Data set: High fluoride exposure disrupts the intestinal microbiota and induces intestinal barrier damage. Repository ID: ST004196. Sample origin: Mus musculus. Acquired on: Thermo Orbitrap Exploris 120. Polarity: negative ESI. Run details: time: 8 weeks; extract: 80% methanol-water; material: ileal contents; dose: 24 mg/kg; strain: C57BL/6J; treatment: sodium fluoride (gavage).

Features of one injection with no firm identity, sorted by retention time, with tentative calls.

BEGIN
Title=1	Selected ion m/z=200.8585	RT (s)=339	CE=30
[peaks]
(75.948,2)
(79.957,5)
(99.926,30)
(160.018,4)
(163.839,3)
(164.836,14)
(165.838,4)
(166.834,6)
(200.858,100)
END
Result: Reads as inorganic or metal-containing ion.

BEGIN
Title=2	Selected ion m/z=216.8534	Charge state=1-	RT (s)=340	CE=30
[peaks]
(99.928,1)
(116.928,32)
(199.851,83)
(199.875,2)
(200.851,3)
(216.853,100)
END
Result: Reads as inorganic or metal-containing ion.

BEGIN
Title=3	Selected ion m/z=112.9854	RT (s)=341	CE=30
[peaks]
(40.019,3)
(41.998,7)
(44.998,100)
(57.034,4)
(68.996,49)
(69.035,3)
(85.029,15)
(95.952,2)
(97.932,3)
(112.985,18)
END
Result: The ion is C2F3O2-. Much of the strong signal is not assigned to this ion.

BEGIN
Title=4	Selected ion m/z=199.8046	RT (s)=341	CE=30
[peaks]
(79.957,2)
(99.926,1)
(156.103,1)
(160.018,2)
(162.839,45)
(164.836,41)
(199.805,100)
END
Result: Reads as inorganic or metal-containing ion. This scan alone may not settle the call.

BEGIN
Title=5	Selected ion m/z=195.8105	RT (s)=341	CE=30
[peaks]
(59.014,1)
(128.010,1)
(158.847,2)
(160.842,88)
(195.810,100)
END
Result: Reads as inorganic or metal-containing ion. This scan alone may not settle the call.

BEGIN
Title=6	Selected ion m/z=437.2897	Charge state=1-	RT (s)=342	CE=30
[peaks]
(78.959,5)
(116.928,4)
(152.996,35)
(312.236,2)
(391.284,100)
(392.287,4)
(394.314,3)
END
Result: The ion is C25H41O6-. Class: Steroids and steroid derivatives. This scan alone may not settle the call.
Peak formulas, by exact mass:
  391.284 C24H39O4- loss of CH2O2

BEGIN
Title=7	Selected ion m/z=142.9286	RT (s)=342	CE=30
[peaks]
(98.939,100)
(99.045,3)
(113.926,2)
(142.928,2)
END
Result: Reads as inorganic or metal-containing ion. This scan alone may not settle the call.

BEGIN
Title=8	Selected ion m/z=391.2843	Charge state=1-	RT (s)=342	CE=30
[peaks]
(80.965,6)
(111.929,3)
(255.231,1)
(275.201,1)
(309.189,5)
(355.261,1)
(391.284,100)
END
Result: The ion is C24H39O4-. This scan alone may not settle the call.

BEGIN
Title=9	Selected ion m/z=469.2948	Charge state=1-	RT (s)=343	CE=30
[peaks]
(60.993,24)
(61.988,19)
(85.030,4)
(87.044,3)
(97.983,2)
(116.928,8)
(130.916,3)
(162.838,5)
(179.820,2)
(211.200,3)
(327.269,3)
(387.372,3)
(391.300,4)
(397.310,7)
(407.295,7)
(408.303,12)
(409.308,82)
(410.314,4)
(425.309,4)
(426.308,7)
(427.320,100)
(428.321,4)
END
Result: The ion is C29H41O5-. This scan alone may not settle the call. Much of the strong signal is not assigned to this ion.

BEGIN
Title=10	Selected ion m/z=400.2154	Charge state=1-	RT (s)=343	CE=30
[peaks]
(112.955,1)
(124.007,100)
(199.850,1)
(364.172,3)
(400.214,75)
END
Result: Ion formula probably C20H34NO5S-. This scan alone may not settle the call.
Peak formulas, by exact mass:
  400.214 C20H34NO5S- (precursor)
  124.007 C2H6NO3S-

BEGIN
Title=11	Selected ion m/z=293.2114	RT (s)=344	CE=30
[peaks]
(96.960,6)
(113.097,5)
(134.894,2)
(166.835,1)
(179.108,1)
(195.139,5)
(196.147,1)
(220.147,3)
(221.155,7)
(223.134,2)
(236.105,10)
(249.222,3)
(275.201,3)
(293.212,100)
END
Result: Ion C18H29O3-, likely [M-H]- of C18H30O3; structure open. Class: Fatty Acyls.
Peak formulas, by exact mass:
  293.212 C18H29O3- (precursor)
  275.201 C18H27O2- loss of H2O
  249.222 C17H29O- loss of CO2
  223.134 C13H19O3- loss of C5H10
  221.155 C14H21O2- loss of C4H8O
  220.147 C14H20O2-•
  195.139 C12H19O2- loss of C6H10O
  179.108 C11H15O2-
  113.097 C7H13O-

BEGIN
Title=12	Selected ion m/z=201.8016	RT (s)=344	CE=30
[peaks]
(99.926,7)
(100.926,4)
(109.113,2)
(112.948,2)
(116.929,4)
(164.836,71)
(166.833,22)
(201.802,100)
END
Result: Reads as inorganic or metal-containing ion.

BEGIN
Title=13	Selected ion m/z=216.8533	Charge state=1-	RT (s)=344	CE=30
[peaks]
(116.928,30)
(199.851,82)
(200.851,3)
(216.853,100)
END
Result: Reads as inorganic or metal-containing ion.

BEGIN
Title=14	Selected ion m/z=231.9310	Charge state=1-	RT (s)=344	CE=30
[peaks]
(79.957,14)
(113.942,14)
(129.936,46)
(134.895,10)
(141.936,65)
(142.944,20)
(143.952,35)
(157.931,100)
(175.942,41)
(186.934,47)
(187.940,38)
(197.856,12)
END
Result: Reads as inorganic or metal-containing ion.

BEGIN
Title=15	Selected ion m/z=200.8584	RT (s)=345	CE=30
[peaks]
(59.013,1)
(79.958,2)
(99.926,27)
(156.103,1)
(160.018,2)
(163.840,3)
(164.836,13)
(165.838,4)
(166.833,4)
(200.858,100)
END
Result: Reads as inorganic or metal-containing ion.

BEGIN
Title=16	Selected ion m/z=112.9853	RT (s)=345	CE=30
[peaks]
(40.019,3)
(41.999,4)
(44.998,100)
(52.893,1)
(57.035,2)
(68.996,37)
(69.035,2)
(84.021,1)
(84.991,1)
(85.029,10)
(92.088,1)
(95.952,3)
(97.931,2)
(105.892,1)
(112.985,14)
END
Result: The ion is C2F3O2-. Much of the strong signal is not assigned to this ion.
